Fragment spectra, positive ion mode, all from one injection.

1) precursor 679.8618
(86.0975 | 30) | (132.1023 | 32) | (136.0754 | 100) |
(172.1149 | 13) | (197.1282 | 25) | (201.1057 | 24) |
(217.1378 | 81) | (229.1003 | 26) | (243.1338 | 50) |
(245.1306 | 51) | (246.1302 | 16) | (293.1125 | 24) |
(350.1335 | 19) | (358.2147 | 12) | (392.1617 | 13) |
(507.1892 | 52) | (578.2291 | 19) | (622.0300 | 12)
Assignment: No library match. No confident formula. Low-mass fragments fit 136.0754 C8H10NO+, 132.1023 C6H14NO2+. tR 4.7 min.

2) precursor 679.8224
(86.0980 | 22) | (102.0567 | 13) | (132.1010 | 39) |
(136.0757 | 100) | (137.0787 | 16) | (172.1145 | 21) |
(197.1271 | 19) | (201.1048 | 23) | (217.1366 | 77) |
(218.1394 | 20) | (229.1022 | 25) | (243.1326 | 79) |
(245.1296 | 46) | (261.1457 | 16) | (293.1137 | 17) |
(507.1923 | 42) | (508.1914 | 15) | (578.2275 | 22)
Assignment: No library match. No confident formula. Low-mass fragments fit 136.0757 C8H10NO+. tR 4.7 min.

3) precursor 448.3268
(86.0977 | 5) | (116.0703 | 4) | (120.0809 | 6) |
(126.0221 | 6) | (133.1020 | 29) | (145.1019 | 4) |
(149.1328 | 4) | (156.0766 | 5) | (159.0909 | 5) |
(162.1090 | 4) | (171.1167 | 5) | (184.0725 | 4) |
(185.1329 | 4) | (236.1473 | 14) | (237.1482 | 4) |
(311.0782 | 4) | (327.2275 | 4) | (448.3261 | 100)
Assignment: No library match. No confident formula. Low-mass fragments fit 171.1167 C13H15+, 156.0766 C6H10N3O2+, 149.1328 C11H17+, 145.1019 C11H13+, 120.0809 C8H10N+, 116.0703 C5H10NO2+. tR 4.8 min.

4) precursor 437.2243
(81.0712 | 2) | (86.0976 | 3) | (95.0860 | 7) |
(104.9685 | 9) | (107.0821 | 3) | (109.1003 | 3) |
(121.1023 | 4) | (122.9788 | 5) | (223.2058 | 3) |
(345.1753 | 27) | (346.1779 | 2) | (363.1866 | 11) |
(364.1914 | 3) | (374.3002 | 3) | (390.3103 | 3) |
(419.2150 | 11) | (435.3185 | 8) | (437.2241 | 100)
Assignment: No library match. No confident formula. Neutral losses: H2O to 419.2150. Low-mass fragments fit 107.0821 C3H11N2O2+, 95.0860 C7H11+. tR 5.1 min.

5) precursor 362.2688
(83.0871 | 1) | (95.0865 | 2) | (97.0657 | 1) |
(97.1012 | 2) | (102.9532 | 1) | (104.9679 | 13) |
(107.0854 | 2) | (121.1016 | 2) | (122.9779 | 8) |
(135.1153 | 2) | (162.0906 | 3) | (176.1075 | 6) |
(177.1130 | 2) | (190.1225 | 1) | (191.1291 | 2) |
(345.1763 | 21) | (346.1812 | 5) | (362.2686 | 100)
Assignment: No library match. No confident formula. Low-mass fragments fit 121.1016 C9H13+, 107.0854 C8H11+, 97.1012 C7H13+. tR 5.3 min.

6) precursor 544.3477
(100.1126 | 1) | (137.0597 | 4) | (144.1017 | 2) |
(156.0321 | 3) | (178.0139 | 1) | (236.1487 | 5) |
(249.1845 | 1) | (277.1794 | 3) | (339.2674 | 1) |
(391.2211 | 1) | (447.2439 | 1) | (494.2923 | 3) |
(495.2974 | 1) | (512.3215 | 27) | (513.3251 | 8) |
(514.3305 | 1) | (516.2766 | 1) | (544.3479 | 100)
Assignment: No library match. No confident formula. Neutral losses: CH4O to 512.3215. Low-mass fragments fit 144.1017 C7H14NO2+, 100.1126 C6H14N+. tR 5.3 min.

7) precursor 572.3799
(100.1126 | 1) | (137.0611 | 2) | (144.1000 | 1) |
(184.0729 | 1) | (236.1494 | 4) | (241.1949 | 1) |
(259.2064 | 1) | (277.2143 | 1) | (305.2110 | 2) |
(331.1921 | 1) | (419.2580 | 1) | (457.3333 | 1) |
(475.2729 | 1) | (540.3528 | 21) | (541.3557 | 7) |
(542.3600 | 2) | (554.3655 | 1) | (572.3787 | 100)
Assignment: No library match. No confident formula. Neutral losses: CH4O to 540.3528. Low-mass fragments fit 100.1126 C6H14N+. tR 5.7 min.

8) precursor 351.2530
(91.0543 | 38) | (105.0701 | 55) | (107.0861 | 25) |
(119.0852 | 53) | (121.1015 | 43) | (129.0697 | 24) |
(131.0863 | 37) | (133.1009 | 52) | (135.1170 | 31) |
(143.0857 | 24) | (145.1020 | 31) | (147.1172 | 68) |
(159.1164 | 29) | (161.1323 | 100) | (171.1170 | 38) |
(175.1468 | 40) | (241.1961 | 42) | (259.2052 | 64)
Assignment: A weak lead: MG 18:4, C21H34O4, [M+H]+. tR 5.9 min.
Peak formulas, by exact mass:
- 91.0543 C7H7+
- 105.0701 C8H9+
- 107.0861 C8H11+
- 119.0852 C9H11+
- 121.1015 C9H13+
- 129.0697 C10H9+
- 131.0863 C10H11+
- 133.1009 C10H13+
- 135.1170 C10H15+
- 143.0857 C11H11+
- 145.1020 C11H13+
- 147.1172 C11H15+
- 159.1164 C12H15+ loss of C9H20O4
- 161.1323 C12H17+ loss of C9H18O4
- 171.1170 C13H15+ loss of C8H20O4
- 241.1961 C18H25+ loss of C3H10O4
- 259.2052 C18H27O+ loss of C3H8O3

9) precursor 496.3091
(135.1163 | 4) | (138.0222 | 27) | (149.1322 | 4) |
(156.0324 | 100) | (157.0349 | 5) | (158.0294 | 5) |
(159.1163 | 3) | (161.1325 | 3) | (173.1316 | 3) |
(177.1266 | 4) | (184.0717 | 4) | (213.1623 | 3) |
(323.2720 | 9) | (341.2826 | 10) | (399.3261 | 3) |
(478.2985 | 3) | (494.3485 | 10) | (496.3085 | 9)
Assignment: Tentatively CC(CCC(=O)NC(CO)CS(=O)(=O)O)C1CCC2C3CCC4CC(O)CCC4(C)C3CCC12C or a related isomer (C27H47NO6S, [M+H-H2O]+). Likely class: Steroids and steroid derivatives. tR 6.0 min.
Possible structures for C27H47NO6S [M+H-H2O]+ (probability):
- CC(CCC(=O)NC(CO)CS(=O)(=O)O)C1CCC2C3CCC4CC(O)CCC4(C)C3CCC12C (40%)
- CC(CCC(=O)NCC(O)CS(=O)(=O)O)C1CCC2C3CCC4CC(O)CCC4(C)C3CCC12C (in silico) (6%)
- none of these (54%)
Peak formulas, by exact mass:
- 135.1163 C10H15+
- 138.0222 C3H8NO3S+
- 156.0324 C3H10NO4S+
- 496.3085 precursor

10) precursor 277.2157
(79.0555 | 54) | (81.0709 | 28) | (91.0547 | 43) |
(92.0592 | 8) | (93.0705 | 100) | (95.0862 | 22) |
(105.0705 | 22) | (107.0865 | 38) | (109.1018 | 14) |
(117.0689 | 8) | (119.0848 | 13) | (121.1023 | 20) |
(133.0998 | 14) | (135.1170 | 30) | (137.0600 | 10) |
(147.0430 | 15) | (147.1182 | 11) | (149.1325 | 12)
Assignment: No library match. No confident formula. Low-mass fragments fit 149.1325 C11H17+, 137.0600 C8H9O2+, 135.1170 C10H15+, 109.1018 C8H13+, 105.0705 C8H9+, 93.0705 C7H9+, 91.0547 C7H7+. tR 6.5 min.

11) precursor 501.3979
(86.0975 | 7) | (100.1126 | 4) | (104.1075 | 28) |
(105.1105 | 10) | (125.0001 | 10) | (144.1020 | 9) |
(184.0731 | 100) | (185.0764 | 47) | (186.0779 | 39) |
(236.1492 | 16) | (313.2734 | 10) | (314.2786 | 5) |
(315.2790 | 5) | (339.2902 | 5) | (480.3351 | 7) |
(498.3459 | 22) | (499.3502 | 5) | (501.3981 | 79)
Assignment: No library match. No confident formula. Low-mass fragments fit 144.1020 C7H14NO2+, 104.1075 C5H14NO+. tR 6.6 min.

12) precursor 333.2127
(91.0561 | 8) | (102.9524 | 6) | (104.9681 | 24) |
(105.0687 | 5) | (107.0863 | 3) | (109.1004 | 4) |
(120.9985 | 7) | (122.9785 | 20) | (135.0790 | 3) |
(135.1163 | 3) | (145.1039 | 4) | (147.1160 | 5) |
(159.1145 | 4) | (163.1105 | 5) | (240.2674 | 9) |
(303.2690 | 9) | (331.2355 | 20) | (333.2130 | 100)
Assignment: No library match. No confident formula. tR 6.6 min.

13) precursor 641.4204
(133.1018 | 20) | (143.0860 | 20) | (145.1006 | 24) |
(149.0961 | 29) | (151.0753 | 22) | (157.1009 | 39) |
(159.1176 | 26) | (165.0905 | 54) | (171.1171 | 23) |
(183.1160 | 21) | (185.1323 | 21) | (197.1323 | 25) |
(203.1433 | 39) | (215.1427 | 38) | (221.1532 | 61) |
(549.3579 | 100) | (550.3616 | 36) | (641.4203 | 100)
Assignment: Likely formula C42H56O5 ([M+H]+, ion C42H57O5+). A better scan would help confirm this. tR 6.6 min.
Possible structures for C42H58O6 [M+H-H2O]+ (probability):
- Fucoxanthin, CC(=O)OC1CC(C)(C)C(=C=CC(C)=CC=CC(C)=CC=CC=C(C)C=CC=C(C)C(=O)CC23OC2(C)CC(O)CC3(C)C)C(C)(O)C1 (18%)
- none of these (82%)
Peak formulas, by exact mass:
- 133.1018 C10H13+
- 143.0860 C11H11+
- 145.1006 C11H13+
- 149.0961 C10H13O+
- 151.0753 C9H11O2+
- 157.1009 C12H13+
- 159.1176 C12H15+
- 165.0905 C10H13O2+
- 171.1171 C13H15+
- 183.1160 C14H15+
- 185.1323 C14H17+
- 197.1323 C15H17+
- 203.1433 C14H19O+
- 215.1427 C15H19O+
- 221.1532 C14H21O2+
- 549.3579 C35H49O5+ loss of C7H8
- 641.4203 precursor

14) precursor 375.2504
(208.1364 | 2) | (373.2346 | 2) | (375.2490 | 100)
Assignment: Tentative composition C21H36NaO4+. A better scan would help confirm this. tR 6.9 min.

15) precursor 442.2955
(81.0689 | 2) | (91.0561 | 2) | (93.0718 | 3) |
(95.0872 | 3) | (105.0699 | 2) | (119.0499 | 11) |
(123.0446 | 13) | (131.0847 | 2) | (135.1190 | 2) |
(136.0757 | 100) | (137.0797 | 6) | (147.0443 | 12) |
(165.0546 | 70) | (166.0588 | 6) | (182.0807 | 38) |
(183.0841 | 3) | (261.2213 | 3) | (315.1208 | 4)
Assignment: A weak lead: FA 18:3 amide of tyrosine, C27H39NO4, [M+H]+. tR 7.0 min.
Peak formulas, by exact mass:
- 119.0499 C8H7O+
- 123.0446 C7H7O2+
- 136.0757 C8H10NO+
- 147.0443 C9H7O2+
- 165.0546 C9H9O3+
- 182.0807 C9H12NO3+

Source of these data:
Species: Kyphosus vaigiensis
Acquired on: maXis
Preparation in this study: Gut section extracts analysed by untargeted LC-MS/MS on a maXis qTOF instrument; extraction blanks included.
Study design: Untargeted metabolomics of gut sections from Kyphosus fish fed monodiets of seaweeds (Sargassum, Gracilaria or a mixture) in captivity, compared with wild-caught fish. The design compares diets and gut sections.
Treatment: Sargassum diet
Setting: farmed
Material: gut (foregut or midgut)
Study: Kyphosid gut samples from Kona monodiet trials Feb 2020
